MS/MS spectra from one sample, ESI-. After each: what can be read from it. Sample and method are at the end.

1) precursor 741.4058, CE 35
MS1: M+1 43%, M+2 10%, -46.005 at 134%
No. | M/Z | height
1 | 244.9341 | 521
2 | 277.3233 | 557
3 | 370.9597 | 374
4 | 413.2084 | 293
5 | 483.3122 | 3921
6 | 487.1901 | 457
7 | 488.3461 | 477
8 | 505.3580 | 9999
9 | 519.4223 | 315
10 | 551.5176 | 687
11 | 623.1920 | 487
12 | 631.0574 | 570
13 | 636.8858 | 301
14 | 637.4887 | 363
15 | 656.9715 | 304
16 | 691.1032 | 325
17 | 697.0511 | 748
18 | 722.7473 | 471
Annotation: Ion formula probably C38H61O14-. RT 5106 s.

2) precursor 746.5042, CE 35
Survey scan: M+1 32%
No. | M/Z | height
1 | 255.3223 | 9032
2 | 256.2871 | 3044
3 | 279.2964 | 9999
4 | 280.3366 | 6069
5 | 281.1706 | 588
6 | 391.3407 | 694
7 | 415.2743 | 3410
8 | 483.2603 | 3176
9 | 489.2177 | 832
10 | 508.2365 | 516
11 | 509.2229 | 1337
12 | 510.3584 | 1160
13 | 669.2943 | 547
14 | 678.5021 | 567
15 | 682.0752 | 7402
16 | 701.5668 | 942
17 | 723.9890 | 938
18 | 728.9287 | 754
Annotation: Ion formula probably C40H74O10P-. The selected precursor is its M+1 isotope peak. RT 5073 s.

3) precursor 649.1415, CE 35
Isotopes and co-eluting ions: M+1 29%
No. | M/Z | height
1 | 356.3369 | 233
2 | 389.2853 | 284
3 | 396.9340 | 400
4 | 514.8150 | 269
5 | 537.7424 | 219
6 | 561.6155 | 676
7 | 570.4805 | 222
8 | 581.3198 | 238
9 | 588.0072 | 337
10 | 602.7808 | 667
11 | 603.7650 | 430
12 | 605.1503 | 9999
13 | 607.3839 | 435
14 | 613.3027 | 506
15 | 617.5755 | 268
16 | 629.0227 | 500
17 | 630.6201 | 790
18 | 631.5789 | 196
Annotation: Precursor loses CO2 to 605.1503. Ranked ion formulas (unconfirmed): C29H29O17-, score 0.23. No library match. RT 5192 s.

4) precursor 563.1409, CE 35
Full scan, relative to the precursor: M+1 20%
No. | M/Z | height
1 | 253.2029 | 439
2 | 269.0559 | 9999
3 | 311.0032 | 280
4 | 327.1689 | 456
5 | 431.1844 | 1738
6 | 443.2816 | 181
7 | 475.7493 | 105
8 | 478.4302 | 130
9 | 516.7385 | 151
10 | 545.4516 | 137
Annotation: Ion formula probably C26H27O14-. This scan alone may not settle the call. Some main peaks are unassigned, so the spectrum may be mixed. RT 5136 s.

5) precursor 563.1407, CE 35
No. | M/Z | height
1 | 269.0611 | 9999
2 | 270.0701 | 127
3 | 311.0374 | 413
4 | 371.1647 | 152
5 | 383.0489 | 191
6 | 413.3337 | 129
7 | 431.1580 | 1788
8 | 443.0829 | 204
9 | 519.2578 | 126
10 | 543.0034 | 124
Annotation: Ion formula probably C26H27O14-. This scan alone may not settle the call. The spectrum may be mixed. RT 5106 s.

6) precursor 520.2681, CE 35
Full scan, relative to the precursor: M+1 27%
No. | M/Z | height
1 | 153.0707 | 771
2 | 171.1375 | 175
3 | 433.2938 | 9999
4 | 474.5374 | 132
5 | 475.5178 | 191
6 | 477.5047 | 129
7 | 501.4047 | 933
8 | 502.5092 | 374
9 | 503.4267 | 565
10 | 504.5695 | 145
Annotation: Ion formula probably C24H43NO9P-. This scan alone may not settle the call. Some main peaks are unassigned, so the spectrum may be mixed. RT 5230 s.

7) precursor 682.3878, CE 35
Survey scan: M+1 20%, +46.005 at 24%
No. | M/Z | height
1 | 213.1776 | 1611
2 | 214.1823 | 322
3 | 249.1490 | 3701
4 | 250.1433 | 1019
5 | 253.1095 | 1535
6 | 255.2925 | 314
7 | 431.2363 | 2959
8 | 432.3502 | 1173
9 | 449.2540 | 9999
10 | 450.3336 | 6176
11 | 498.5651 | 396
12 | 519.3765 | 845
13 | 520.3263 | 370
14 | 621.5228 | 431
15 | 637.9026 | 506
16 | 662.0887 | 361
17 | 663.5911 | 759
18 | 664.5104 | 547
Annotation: Ranked ion formulas (unconfirmed): C39H57NO7P-, score 0.53. The first would be C39H58NO7P as [M-H]-. Assuming C39H57NO7P-: main product ions: 450.3336 C23H49NO5P-, 432.3502 C27H46NO3-, 431.2363 C25H36O4P-, 249.1490 C15H21O3-. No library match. RT 5186 s.

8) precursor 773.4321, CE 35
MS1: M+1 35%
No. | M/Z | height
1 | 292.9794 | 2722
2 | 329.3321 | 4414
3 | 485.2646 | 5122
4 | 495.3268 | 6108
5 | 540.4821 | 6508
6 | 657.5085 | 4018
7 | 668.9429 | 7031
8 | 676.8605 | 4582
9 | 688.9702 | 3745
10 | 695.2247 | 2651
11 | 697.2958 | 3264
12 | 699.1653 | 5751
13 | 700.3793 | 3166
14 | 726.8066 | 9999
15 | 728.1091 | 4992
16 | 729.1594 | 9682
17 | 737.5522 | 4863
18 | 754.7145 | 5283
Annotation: Ion formula probably C39H65O15-. Some main peaks are unassigned, so the spectrum may be mixed. RT 5167 s.

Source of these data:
Listed for the study as a whole: Petroselinum crispum, blank sample
Mass spectrometer: LTQ-FT (Thermo Fisher Scientific)
Sample metadata: tissue: shoot; treatment: greenhouse grown; cultivar: Paramount
Dataset: LC-MS analysis of parsley
